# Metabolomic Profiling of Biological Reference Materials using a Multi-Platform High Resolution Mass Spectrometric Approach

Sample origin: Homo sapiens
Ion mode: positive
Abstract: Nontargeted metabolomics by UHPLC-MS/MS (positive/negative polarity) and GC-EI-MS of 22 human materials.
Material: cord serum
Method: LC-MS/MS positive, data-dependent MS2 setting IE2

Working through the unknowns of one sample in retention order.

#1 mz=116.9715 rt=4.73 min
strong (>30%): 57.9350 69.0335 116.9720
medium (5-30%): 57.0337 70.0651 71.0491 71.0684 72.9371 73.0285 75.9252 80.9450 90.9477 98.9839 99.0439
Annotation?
Likely inorganic or metal-containing ion. Estimated probability 0.80.

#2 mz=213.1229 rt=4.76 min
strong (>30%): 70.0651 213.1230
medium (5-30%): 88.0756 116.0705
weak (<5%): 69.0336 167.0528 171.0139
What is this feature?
[M+H]+ of C10H16N2O3; a weak lead is Pro-Pro, O=C(O)C1CCCN1C(=O)C1CCCN1 or something close to it. Class: Carboxylic acids and derivatives. Estimated probability 0.61.
Peak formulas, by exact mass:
  70.0651 C4H8N+
  88.0756 C4H10NO+
  116.0705 C5H10NO2+ (C5H7NO lost)
  213.1230 C10H17N2O3+ precursor
Structure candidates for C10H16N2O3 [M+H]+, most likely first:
  Pro-Pro, O=C(O)C1CCCN1C(=O)C1CCCN1: 0.61
  not listed: 0.39

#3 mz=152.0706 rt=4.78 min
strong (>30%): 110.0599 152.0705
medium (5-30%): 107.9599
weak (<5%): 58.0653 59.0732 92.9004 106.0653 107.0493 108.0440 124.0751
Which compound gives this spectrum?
Likely Acetaminophen, CC(=O)Nc1ccc(O)cc1 (C8H9NO2, [M+H]+). Estimated probability 0.71.
Peak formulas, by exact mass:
  106.0653 C7H8N+ (CH2O2 lost)
  107.0493 C7H7O+ (CH3NO lost)
  108.0440 C6H6NO+ (C2H4O lost)
  110.0599 C6H8NO+ (C2H2O lost)
  124.0751 C7H10NO+ (CO lost)
  152.0705 C8H10NO2+ precursor
Structure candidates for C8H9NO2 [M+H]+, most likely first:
  Acetaminophen, CC(=O)Nc1ccc(O)cc1: 0.71
  not listed: 0.29

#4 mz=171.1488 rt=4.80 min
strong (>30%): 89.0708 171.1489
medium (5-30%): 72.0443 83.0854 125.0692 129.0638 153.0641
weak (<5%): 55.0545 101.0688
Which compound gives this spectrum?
Ion C9H19N2O+, likely [M+H]+ of C9H18N2O; structure open. Estimated probability 0.87.
Peak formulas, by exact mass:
  72.0443 C3H6NO+ (C6H13N lost)
  83.0854 C6H11+ (C3H8N2O lost)
  89.0708 C3H9N2O+ (C6H10 lost)
  171.1489 C9H19N2O+ precursor
Structure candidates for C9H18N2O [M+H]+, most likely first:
  3-Cyclohexyl-1,1-dimethylurea, CN(C)C(=O)NC1CCCCC1: 0.27
  not listed: 0.73

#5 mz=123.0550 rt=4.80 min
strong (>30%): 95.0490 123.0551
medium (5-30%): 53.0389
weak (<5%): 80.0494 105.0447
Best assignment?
Ion formula C6H7N2O+; adduct and structure open.

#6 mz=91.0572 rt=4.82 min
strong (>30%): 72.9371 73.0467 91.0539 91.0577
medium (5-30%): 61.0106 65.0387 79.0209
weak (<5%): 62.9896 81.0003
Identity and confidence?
Losses from the precursor: H2O to 73.0467.

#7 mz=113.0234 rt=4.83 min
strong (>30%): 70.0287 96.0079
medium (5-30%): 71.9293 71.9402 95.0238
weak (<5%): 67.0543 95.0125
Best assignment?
Tentative composition C5H5O3+.

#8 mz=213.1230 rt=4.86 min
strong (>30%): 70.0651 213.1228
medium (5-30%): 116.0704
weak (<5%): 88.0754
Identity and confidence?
[M+H]+ of C10H16N2O3; a weak lead is Pro-Pro, O=C(O)C1CCCN1C(=O)C1CCCN1 or something close to it. Class: Carboxylic acids and derivatives. Estimated probability 0.61.
Peak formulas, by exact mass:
  70.0651 C4H8N+
  88.0754 C4H10NO+
  116.0704 C5H10NO2+ (C5H7NO lost)
  213.1228 C10H17N2O3+ precursor
Structure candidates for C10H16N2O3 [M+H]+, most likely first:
  Pro-Pro, O=C(O)C1CCCN1C(=O)C1CCCN1: 0.61
  not listed: 0.39

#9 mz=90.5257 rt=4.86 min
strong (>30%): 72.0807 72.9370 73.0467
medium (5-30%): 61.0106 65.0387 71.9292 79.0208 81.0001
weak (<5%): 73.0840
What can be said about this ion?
No annotation.

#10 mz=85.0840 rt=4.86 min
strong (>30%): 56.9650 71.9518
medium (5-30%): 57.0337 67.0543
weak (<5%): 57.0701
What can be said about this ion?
Ion formula C5H10N+; adduct and structure open. What was isolated is the M+1 isotope of that ion.

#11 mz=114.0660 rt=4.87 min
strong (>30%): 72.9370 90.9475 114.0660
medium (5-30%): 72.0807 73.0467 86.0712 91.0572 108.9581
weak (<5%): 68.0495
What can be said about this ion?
Ion formula C4H8N3O+; adduct and structure open. This scan alone may not settle the call. Much of the strong signal is not assigned to this ion.

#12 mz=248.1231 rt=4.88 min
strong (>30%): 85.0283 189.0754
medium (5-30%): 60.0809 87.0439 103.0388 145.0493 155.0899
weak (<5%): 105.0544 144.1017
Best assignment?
Tentative composition C9H18N3O5+. This scan alone may not settle the call. Estimated probability 0.71.
Peak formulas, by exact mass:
  60.0809 C3H10N+
  85.0283 C4H5O2+
  87.0439 C4H7O2+
  103.0388 C4H7O3+
  145.0493 C6H9O4+
  189.0754 C8H13O5+ (CH5N3 lost)
Structure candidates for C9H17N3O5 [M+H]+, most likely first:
  CC(NC(CCCNC(N)=O)C(=O)O)C(=O)O: 0.13
  CC(O)C(=O)NC(CCCNC(N)=O)C(=O)O (in silico): 0.06
  not listed: 0.81

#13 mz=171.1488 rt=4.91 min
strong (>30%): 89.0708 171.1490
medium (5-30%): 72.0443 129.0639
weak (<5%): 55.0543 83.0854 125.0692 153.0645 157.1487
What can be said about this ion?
Ion C9H19N2O+, likely [M+H]+ of C9H18N2O; structure open. Estimated probability 0.88.
Peak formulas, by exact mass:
  72.0443 C3H6NO+ (C6H13N lost)
  83.0854 C6H11+ (C3H8N2O lost)
  89.0708 C3H9N2O+ (C6H10 lost)
  171.1490 C9H19N2O+ precursor
Structure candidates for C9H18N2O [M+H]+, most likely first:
  3-Cyclohexyl-1,1-dimethylurea, CN(C)C(=O)NC1CCCCC1: 0.27
  not listed: 0.73

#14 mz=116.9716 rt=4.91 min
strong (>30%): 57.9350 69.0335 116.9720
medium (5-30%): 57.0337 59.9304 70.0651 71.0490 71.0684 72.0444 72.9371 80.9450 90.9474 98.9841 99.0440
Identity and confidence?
Likely inorganic or metal-containing ion. Estimated probability 0.80.

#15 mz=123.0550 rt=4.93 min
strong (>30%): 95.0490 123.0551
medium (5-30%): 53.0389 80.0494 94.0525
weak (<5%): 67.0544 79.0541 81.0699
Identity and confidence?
Ion formula C6H7N2O+; adduct and structure open.
